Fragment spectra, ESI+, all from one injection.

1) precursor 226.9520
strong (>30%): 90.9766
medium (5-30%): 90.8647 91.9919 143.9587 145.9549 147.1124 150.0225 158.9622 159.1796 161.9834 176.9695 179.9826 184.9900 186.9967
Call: Likely inorganic or metal-containing ion. This scan alone may not settle the call. RT 557 s.

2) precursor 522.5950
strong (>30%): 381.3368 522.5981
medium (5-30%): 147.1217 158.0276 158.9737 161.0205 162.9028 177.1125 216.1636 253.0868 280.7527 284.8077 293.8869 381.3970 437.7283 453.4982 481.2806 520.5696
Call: Tentative composition C36H76N+. This scan alone may not settle the call. Some main peaks are unassigned, so the spectrum may be mixed. RT 545 s.

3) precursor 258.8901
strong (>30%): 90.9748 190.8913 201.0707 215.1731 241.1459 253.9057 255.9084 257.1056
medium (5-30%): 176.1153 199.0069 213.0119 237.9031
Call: Likely inorganic or metal-containing ion. This scan alone may not settle the call. RT 565 s.

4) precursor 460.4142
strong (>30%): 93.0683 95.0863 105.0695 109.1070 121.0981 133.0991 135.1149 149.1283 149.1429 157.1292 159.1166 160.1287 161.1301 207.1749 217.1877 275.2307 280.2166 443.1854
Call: Composition C30H54NO2+; not identified further. This scan alone may not settle the call. Some main peaks are unassigned, so the spectrum may be mixed. RT 543 s.

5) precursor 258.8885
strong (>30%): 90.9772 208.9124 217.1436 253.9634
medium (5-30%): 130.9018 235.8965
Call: Likely inorganic or metal-containing ion. This scan alone may not settle the call. RT 577 s.

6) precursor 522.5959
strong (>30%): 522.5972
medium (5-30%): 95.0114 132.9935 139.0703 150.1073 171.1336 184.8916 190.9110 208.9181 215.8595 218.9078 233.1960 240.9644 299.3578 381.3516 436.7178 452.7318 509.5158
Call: Tentative composition C36H76N+. This scan alone may not settle the call. Some main peaks are unassigned, so the spectrum may be mixed. RT 540 s.

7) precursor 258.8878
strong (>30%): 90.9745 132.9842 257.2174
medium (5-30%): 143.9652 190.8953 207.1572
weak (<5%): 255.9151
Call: Likely inorganic or metal-containing ion. This scan alone may not settle the call. RT 570 s.

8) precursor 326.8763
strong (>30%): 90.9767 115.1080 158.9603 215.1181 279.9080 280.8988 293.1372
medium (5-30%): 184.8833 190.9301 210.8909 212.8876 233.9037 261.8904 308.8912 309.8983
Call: Likely inorganic or metal-containing ion. This scan alone may not settle the call. RT 566 s.

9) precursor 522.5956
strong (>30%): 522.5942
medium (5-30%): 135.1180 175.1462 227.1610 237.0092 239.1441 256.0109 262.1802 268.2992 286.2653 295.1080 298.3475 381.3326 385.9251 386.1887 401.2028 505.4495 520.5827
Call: Tentative composition C36H76N+. This scan alone may not settle the call. RT 548 s.

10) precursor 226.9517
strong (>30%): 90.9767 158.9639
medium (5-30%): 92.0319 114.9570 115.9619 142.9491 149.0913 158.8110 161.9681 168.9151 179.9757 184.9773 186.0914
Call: Likely inorganic or metal-containing ion. RT 575 s.

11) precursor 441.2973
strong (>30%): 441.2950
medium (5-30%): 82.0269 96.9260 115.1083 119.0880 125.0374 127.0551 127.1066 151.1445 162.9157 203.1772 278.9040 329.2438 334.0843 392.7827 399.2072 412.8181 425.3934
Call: Tentative composition C26H42NaO4+. This ion alone may not settle the call. RT 542 s.

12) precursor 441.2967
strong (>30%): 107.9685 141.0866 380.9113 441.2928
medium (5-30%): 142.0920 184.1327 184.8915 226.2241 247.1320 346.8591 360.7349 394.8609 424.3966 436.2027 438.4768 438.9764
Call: Tentative composition C26H42NaO4+. This ion alone may not settle the call. Some main peaks are unassigned, so the spectrum may be mixed. RT 549 s.

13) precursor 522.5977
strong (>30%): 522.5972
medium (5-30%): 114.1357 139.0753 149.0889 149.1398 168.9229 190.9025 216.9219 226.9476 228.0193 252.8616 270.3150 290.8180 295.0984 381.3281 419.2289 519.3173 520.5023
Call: Tentative composition C36H76N+. Some main peaks are unassigned, so the spectrum may be mixed. RT 587 s.

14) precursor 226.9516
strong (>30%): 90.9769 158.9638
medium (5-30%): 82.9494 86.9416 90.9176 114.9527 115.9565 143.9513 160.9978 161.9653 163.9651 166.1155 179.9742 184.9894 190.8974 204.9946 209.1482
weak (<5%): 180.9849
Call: Likely inorganic or metal-containing ion. This scan alone may not settle the call. RT 574 s.

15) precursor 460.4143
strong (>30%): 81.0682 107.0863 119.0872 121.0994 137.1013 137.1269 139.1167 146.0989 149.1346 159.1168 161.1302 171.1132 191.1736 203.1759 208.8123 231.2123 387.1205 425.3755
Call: Tentative composition C30H54NO2+. Some main peaks are unassigned, so the spectrum may be mixed. RT 542 s.

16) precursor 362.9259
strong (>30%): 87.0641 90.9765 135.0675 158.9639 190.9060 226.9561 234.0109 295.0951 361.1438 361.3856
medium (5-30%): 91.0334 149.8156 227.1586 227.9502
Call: Likely inorganic or metal-containing ion. This scan alone may not settle the call. RT 584 s.

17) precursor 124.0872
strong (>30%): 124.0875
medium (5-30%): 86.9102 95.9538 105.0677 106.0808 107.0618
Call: Composition C6H10N3+; not identified further. This scan alone may not settle the call. RT 586 s.

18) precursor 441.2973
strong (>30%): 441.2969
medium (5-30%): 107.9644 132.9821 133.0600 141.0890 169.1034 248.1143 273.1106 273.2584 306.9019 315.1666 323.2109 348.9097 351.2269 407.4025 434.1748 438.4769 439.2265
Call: Tentative composition C26H42NaO4+. This ion alone may not settle the call. Some main peaks are unassigned, so the spectrum may be mixed. RT 548 s.

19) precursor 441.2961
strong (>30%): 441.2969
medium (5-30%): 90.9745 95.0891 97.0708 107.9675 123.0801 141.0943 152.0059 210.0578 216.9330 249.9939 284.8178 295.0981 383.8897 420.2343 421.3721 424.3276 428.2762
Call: Composition C26H42NaO4+; not identified further. This ion alone may not settle the call. Some main peaks are unassigned, so the spectrum may be mixed. RT 546 s.

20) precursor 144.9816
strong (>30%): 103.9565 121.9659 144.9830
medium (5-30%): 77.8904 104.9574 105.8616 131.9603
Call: Likely inorganic or metal-containing ion. RT 578 s.

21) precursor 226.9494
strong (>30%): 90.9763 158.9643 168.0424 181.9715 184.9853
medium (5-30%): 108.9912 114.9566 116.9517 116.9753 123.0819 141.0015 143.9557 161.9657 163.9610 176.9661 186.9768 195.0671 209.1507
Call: Likely inorganic or metal-containing ion. This scan alone may not settle the call. RT 563 s.

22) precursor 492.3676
strong (>30%): 149.0590 [C9H9O2+] 309.2797 [C20H37O2+]
medium (5-30%): 97.1041 105.0329 [C7H5O+] 133.0877 150.0599 158.9648 163.0744 [C10H11O2+] 164.0772 196.1407 238.9200 289.1690 298.9972 310.2829 426.8087 444.8235 475.2897 475.3258
Call: Tentative composition C29H50NO5+. RT 547 s.

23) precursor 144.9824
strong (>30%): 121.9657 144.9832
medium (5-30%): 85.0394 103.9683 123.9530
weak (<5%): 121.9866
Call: Tentative composition C5H2N2NaS+. This scan alone may not settle the call. RT 581 s.

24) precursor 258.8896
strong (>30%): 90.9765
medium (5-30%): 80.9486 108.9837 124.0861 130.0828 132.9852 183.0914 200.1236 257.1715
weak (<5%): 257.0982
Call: Tentative composition C7H3Cl4O2+. This scan alone may not settle the call. Some main peaks are unassigned, so the spectrum may be mixed. RT 582 s.

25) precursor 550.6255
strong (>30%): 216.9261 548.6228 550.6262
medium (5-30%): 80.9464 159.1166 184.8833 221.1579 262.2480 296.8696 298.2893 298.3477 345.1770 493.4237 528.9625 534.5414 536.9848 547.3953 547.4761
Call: Tentative composition C38H80N+. This scan alone may not settle the call. Some main peaks are unassigned, so the spectrum may be mixed. RT 574 s.

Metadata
Organism: Homo sapiens
Acquired on: maXis
Study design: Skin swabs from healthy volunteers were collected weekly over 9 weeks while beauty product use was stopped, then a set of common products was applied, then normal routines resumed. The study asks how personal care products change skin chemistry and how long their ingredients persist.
Method: C18 positive ESI, maXis Q-TOF
Material: skin swab, Face
Time: week 1.5
Clinical group: healthy
Treatment: no beauty products
Study: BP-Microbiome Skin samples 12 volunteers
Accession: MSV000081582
